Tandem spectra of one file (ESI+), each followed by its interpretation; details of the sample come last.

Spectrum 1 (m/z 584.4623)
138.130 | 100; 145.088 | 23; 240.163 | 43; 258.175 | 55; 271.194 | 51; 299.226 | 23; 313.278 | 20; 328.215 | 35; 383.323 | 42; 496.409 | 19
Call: Formula: undetermined. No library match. It comes off at 618 s.

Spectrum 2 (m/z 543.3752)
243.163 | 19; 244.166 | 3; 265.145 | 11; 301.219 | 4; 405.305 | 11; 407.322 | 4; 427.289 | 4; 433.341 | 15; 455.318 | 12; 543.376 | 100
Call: Formula: undetermined. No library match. It comes off at 615 s.

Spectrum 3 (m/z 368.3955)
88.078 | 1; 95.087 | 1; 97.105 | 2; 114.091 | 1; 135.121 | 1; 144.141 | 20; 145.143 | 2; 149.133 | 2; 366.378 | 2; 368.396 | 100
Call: Low-mass fragments fit 149.133 C11H17+. Formula: undetermined. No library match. It comes off at 620 s.

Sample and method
Source given for the study: food metagenome
MS platform: maXis
Study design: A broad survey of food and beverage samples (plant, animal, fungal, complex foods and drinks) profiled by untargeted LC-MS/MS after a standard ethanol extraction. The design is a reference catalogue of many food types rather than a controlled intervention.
Run details: food category: food_source_complex; setting: solid material, frozen; method: C18 reverse phase UHPLC, ESI positive, Bruker maXis impact HD; material: Custard; extract: ethanol-water (19:1)
Study: GFOP - Food - Beverage - Data set 1
